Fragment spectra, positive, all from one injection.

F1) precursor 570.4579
57.0704 21 C4H9+
69.0703 4
71.0859 23 C5H11+
73.0653 4
83.0858 4 C6H11+
85.1014 14 C6H13+
87.0442 4
89.0599 100 C4H9O2+
95.0857 4
97.1014 4
107.0704 2
109.1012 4
133.0861 56
177.1124 17 C8H17O4+
371.2270 7 C16H35O9+
Annotation: [M+NH4]+ of C29H60O9; a weak lead is CCCCCCCCCCCCCOCCOCCOCCOCCOCCOCCOCCOCCO or something close to it. Class: Organooxygen compounds. tR 7.5 min.
Ranked candidates for C29H60O9 [M+NH4]+: CCCCCCCCCCCCCOCCOCCOCCOCCOCCOCCOCCOCCO: 24%; CC(C)CCCCCCCCCCOCCOCCOCCOCCOCCOCCOCCOCCO: 10%; none of these: 66%

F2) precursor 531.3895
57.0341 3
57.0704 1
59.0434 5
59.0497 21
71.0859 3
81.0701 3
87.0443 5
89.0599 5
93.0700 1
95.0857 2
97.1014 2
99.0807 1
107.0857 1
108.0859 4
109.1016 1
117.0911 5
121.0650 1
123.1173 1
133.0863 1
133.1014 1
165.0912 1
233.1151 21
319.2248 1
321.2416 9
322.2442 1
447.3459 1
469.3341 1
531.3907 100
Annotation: Low-mass fragments fit 123.1173 C9H15+, 121.0650 C8H9O+, 117.0911 C6H13O2+, 107.0857 C8H11+, 99.0807 C6H11O+, 97.1014 C7H13+, 95.0857 C7H11+, 93.0700 C7H9+, 89.0599 C4H9O2+, 87.0443 C4H7O2+, 81.0701 C6H9+, 71.0859 C5H11+, 59.0497 C3H7O+, 57.0704 C4H9+, 57.0341 C3H5O+. tR 7.6 min.

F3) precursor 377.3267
57.0704 17 C4H9+
71.0859 18 C5H11+
85.1014 11 C6H13+
89.0598 100
107.0704 8 C4H11O3+
133.0861 40
151.0967 6 C6H15O4+
177.1124 6
195.1229 30 C8H19O5+
Annotation: [M+H]+ of C21H44O5; a weak lead is 2-[2-[2-(2-tridecoxyethoxy)ethoxy]ethoxy]ethanol, CCCCCCCCCCCCCOCCOCCOCCOCCO or something close to it. Class: Organooxygen compounds. tR 7.6 min.
Ranked candidates for C21H44O5 [M+H]+: 2-[2-[2-(2-tridecoxyethoxy)ethoxy]ethoxy]ethanol, CCCCCCCCCCCCCOCCOCCOCCOCCO: 35%; none of these: 65%

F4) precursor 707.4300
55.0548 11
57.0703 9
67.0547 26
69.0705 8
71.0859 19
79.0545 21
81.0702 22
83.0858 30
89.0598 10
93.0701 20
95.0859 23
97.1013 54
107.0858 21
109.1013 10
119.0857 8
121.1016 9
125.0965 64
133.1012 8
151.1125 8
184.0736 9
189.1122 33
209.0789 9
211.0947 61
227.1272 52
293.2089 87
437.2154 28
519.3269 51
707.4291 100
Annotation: Low-mass fragments fit 151.1125 C10H15O+, 119.0857 C9H11+, 109.1013 C8H13+, 107.0858 C8H11+, 97.1013 C7H13+, 95.0859 C7H11+, 93.0701 C7H9+, 89.0598 C4H9O2+, 83.0858 C6H11+, 81.0702 C6H9+, 79.0545 C6H7+, 71.0859 C5H11+, 69.0705 C5H9+, 67.0547 C5H7+, 57.0703 C4H9+, 55.0548 C4H7+. tR 7.5 min.

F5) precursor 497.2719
55.0548 2 C4H7+
57.0704 6 C4H9+
59.0497 2 C3H7O+
67.0547 2 C5H7+
69.0703 3 C5H9+
71.0858 6 C5H11+
81.0702 4 C6H9+
83.0858 4 C6H11+
85.1013 3 C6H13+
87.0443 3 C4H7O2+
89.0599 11 C4H9O2+
95.0856 5 C7H11+
97.1014 6 C7H13+
103.0391 10 C4H7O3+
103.0757 2 C5H11O2+
107.0855 3 C8H11+
109.1015 3 C8H13+
123.1171 2 C9H15+
125.0962 4
133.0860 7
177.1117 2 C8H17O4+
189.1124 2 C9H17O4+
227.1286 2 C12H19O4+
293.1359 2 C14H22NaO5+
367.1381 2 C16H24NaO8+
395.2053 2
441.2110 7 C20H34NaO9+
497.2728 100 C24H42NaO9+ (precursor)
Annotation: Likely formula C24H42O9 ([M+Na]+, ion C24H42NaO9+). A better scan would help confirm this. tR 7.5 min.

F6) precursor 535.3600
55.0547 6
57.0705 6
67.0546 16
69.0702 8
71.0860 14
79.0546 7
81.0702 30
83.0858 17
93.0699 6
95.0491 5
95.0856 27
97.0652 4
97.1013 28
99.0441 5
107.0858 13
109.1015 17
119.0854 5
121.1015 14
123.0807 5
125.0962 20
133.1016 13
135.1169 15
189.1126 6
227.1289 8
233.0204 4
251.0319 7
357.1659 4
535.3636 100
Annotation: Low-mass fragments fit 135.1169 C10H15+, 123.0807 C8H11O+, 119.0854 C9H11+, 109.1015 C8H13+, 107.0858 C8H11+, 99.0441 C5H7O2+, 97.1013 C7H13+, 97.0652 C6H9O+, 95.0856 C7H11+, 95.0491 C6H7O+, 93.0699 C7H9+, 83.0858 C6H11+, 81.0702 C6H9+, 79.0546 C6H7+, 71.0860 C5H11+, 69.0702 C5H9+, 67.0546 C5H7+, 57.0705 C4H9+, 55.0547 C4H7+. Tentative formulas, best first: C29H52NaO7+, score 0.29. tR 7.5 min.

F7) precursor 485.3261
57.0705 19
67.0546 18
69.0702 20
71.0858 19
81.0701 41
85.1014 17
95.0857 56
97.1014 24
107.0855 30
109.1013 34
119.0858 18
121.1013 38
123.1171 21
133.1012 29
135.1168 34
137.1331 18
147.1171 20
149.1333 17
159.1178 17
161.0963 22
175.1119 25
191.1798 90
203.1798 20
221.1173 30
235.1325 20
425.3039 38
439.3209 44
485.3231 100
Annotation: Mass differences fit CH2O2 to 439.3209. Low-mass fragments fit 149.1333 C11H17+, 147.1171 C11H15+, 137.1331 C10H17+, 135.1168 C10H15+, 123.1171 C9H15+, 119.0858 C9H11+, 109.1013 C8H13+, 107.0855 C8H11+, 97.1014 C7H13+, 95.0857 C7H11+, 85.1014 C6H13+, 81.0701 C6H9+, 71.0858 C5H11+, 69.0702 C5H9+, 67.0546 C5H7+, 57.0705 C4H9+. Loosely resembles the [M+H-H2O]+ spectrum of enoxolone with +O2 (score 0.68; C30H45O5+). tR 7.6 min.

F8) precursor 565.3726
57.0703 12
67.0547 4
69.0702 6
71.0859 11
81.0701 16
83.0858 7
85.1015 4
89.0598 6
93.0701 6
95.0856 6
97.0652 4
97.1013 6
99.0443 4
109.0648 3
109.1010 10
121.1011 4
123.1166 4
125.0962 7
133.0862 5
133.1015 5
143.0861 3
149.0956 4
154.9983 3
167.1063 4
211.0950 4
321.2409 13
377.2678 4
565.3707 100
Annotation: Low-mass fragments fit 143.0861 C11H11+, 123.1166 C9H15+, 109.1010 C8H13+, 109.0648 C7H9O+, 99.0443 C5H7O2+, 97.1013 C7H13+, 97.0652 C6H9O+, 95.0856 C7H11+, 93.0701 C7H9+, 89.0598 C4H9O2+, 85.1015 C6H13+, 83.0858 C6H11+, 81.0701 C6H9+, 71.0859 C5H11+, 69.0702 C5H9+, 67.0547 C5H7+, 57.0703 C4H9+. tR 7.6 min.

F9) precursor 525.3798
55.0548 50 C4H7+
57.0704 65 C4H9+
67.0546 46 C5H7+
69.0704 52 C5H9+
71.0859 59 C5H11+
79.0545 12 C6H7+
81.0701 86 C6H9+
83.0857 67 C6H11+
85.1012 31 C6H13+
89.0599 94
93.0702 28 C7H9+
95.0857 76 C7H11+
97.1013 100 C7H13+
107.0856 51 C8H11+
109.1015 62 C8H13+
119.0855 24 C9H11+
121.1012 28
123.1168 31 C9H15+
125.0963 98
133.0860 65
133.1013 23
149.0962 13 C10H13O+
189.1123 58 C9H17O4+
189.1635 12 C14H21+
209.1185 20
227.1288 62 C12H19O4+
233.0786 11
447.3468 14 C28H47O4+
Annotation: Best ion formula, uncertain: C30H53O7+. tR 7.6 min.

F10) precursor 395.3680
57.0704 21 C4H9+
67.0546 11 C5H7+
69.0703 21 C5H9+
71.0859 21 C5H11+
81.0701 47 C6H9+
83.0857 17 C6H11+
85.1014 18 C6H13+
89.0598 19
93.0700 14 C7H9+
95.0856 33 C7H11+
97.1013 15 C7H13+
105.0700 19 C8H9+
107.0856 21 C8H11+
109.1013 21 C8H13+
111.1169 12 C8H15+
117.0700 9 C9H9+
119.0857 10 C9H11+
121.1012 11
123.1170 12 C9H15+
131.0857 15 C10H11+
133.1013 38
145.1014 61 C11H13+
147.1170 37 C11H15+
159.1171 54 C12H15+
161.1327 14 C12H17+
173.1326 19 C13H17+
195.1229 10
395.3680 100 C29H47+ (precursor)
Annotation: Likely formula C29H50O2 ([M+H-2H2O]+, ion C29H47+). Class: Steroids and steroid derivatives. tR 7.6 min.

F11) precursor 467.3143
57.0704 30 C4H9+
67.0546 31 C5H7+
69.0703 26 C5H9+
71.0859 25 C5H11+
81.0702 48 C6H9+
83.0857 23 C6H11+
85.1013 17 C6H13+
89.0600 23
93.0699 14 C7H9+
95.0856 66 C7H11+
97.1013 12 C7H13+
107.0858 18 C8H11+
109.1014 52 C8H13+
119.0856 25 C9H11+
121.1015 23
123.1169 29 C9H15+
125.0599 17 C7H9O2+
133.1013 17
135.1174 17 C10H15+
147.1172 15 C11H15+
187.1481 16 C14H19+
215.1434 22 C15H19O+
233.1542 31 C15H21O2+
243.1381 23 C16H19O2+
307.2632 25 C20H35O2+
449.3047 100 C28H42NaO3+
450.3091 14
467.3135 88 C28H44NaO4+ (precursor)
Annotation: Best ion formula, uncertain: C28H44NaO4+. tR 7.6 min.

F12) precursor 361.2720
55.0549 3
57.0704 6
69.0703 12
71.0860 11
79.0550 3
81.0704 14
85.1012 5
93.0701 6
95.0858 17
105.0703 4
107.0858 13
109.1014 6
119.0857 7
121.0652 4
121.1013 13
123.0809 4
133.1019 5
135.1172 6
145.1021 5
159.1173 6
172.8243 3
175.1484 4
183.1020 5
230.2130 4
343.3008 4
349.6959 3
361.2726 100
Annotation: Low-mass fragments fit 159.1173 C12H15+, 135.1172 C10H15+, 123.0809 C8H11O+, 121.0652 C8H9O+, 119.0857 C9H11+, 109.1014 C8H13+, 107.0858 C8H11+, 105.0703 C8H9+, 95.0858 C7H11+, 93.0701 C7H9+, 85.1012 C6H13+, 81.0704 C6H9+, 71.0860 C5H11+, 69.0703 C5H9+, 57.0704 C4H9+, 55.0549 C4H7+. Tentative formulas, best first: C23H37O3+, score 0.42. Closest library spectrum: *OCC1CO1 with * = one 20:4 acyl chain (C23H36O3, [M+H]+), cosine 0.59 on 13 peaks; too weak to name it. tR 7.7 min.

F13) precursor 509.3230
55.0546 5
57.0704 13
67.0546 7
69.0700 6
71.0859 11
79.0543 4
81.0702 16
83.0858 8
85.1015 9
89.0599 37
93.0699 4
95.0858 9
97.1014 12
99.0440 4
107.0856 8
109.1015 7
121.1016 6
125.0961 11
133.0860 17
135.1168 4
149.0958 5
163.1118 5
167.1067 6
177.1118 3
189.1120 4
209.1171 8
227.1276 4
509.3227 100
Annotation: Tentative formulas, best first: C25H50O8P+, score 0.60; C27H45N2O7+, score 0.30. Top candidate: [M+H]+ of C25H49O8P. If C25H50O8P+: fragments: 227.1276 C12H19O4+, 209.1171 C12H17O3+, 189.1120 C9H17O4+, 177.1118 C8H17O4+, 167.1067 C10H15O2+, 163.1118 C11H15O+, 149.0958 C10H13O+, 135.1168 C10H15+, 109.1015 C8H13+, 107.0856 C8H11+, 99.0440 C5H7O2+, 97.1014 C7H13+, 95.0858 C7H11+, 93.0699 C7H9+, 89.0599 C4H9O2+, 85.1015 C6H13+, 83.0858 C6H11+, 81.0702 C6H9+, 79.0543 C6H7+, 71.0859 C5H11+, 69.0700 C5H9+, 67.0546 C5H7+, 57.0704 C4H9+, 55.0546 C4H7+. tR 7.6 min.

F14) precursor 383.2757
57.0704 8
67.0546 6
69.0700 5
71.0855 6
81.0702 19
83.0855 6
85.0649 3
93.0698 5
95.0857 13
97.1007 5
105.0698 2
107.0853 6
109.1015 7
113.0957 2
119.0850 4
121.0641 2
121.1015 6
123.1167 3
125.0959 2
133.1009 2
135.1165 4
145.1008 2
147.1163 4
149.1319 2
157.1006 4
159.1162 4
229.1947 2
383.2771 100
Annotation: Low-mass fragments fit 157.1006 C12H13+, 149.1319 C11H17+, 145.1008 C11H13+, 135.1165 C10H15+, 123.1167 C9H15+, 119.0850 C9H11+, 109.1015 C8H13+, 107.0853 C8H11+, 105.0698 C8H9+, 97.1007 C7H13+, 95.0857 C7H11+, 93.0698 C7H9+, 85.0649 C5H9O+, 83.0855 C6H11+, 81.0702 C6H9+, 71.0855 C5H11+, 69.0700 C5H9+, 67.0546 C5H7+, 57.0704 C4H9+. tR 7.6 min.

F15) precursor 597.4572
55.0548 6 C4H7+
57.0704 33 C4H9+
69.0704 14 C5H9+
71.0859 41 C5H11+
73.0652 4 C4H9O+
81.0701 21 C6H9+
83.0858 8 C6H11+
85.1014 24 C6H13+
87.0442 6 C4H7O2+
89.0598 100 C4H9O2+
93.0702 13 C7H9+
95.0493 5 C6H7O+
95.0855 23 C7H11+
97.0650 4 C6H9O+
97.1014 6 C7H13+
99.0446 5 C5H7O2+
107.0856 15 C8H11+
109.1013 17 C8H13+
111.0807 5 C7H11O+
125.0965 15
131.0854 4 C10H11+
133.0860 48
135.1171 6 C10H15+
147.1165 5 C11H15+
159.1167 5 C12H15+
177.1128 7 C8H17O4+
227.2007 5 C14H27O2+
255.2325 5 C16H31O2+
Annotation: Best ion formula, uncertain: C31H65O10+. tR 7.5 min.

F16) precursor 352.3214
55.0547 11 C4H7+
57.0704 18 C4H9+
67.0546 54 C5H7+
69.0703 26 C5H9+
71.0859 16 C5H11+
79.0545 8 C6H7+
81.0701 96 C6H9+
83.0857 29 C6H11+
93.0700 13 C7H9+
95.0856 100 C7H11+
97.1013 19 C7H13+
107.0856 13 C8H11+
109.1013 56 C8H13+
121.1013 17
123.1169 36 C9H15+
133.1013 9
135.1169 12 C10H15+
137.1326 17 C10H17+
141.1275 10 C9H17O+
149.1326 9 C11H17+
151.1483 7 C11H19+
161.1326 10 C12H17+
173.1325 7 C13H17+
187.1482 6 C14H19+
317.2843 15 C22H37O+
335.2946 78 C22H39O2+
336.2978 8
352.3229 12 C22H42NO2+ (precursor)
Annotation: A weak lead: FA 22:3, C22H38O2, [M+NH4]+. tR 7.5 min.

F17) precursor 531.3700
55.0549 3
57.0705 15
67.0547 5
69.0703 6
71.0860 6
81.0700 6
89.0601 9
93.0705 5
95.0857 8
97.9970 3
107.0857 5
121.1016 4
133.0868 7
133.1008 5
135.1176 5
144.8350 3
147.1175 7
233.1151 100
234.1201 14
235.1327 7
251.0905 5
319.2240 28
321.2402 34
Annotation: Low-mass fragments fit 147.1175 C11H15+, 95.0857 C7H11+, 93.0705 C7H9+, 89.0601 C4H9O2+, 81.0700 C6H9+, 71.0860 C5H11+, 69.0703 C5H9+, 57.0705 C4H9+. tR 7.6 min.

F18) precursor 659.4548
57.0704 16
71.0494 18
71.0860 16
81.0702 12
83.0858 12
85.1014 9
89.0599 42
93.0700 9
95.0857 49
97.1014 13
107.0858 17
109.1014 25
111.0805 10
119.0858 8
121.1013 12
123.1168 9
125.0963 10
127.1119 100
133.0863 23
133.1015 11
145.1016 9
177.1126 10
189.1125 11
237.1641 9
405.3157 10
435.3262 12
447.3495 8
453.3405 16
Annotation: Low-mass fragments fit 145.1016 C11H13+, 127.1119 C8H15O+, 123.1168 C9H15+, 119.0858 C9H11+, 111.0805 C7H11O+, 109.1014 C8H13+, 107.0858 C8H11+, 97.1014 C7H13+, 95.0857 C7H11+, 93.0700 C7H9+, 89.0599 C4H9O2+, 85.1014 C6H13+, 83.0858 C6H11+, 81.0702 C6H9+, 71.0860 C5H11+, 71.0494 C4H7O+, 57.0704 C4H9+. tR 7.6 min.

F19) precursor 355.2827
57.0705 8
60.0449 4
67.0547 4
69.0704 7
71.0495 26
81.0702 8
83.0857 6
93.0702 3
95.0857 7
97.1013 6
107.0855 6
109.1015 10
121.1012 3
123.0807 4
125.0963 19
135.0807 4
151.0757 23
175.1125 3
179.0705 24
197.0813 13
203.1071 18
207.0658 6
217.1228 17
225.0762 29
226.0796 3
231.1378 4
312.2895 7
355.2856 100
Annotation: Low-mass fragments fit 151.0757 C9H11O2+, 135.0807 C9H11O+, 123.0807 C8H11O+, 109.1015 C8H13+, 107.0855 C8H11+, 97.1013 C7H13+, 95.0857 C7H11+, 93.0702 C7H9+, 83.0857 C6H11+, 81.0702 C6H9+, 71.0495 C4H7O+, 69.0704 C5H9+, 67.0547 C5H7+, 60.0449 C2H6NO+, 57.0705 C4H9+. tR 7.6 min.

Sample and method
Species: Homo sapiens
MS platform: Q Exactive
Preparation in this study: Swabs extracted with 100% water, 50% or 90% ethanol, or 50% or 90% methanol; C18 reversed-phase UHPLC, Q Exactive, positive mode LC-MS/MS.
Method: C18 RP-UHPLC Q Exactive positive
Swab type: S3
Extract: 90% methanol
Material: feces
Title: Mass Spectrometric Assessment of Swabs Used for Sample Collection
Tags: Swab, metabolomics, GNPS, feces
Repository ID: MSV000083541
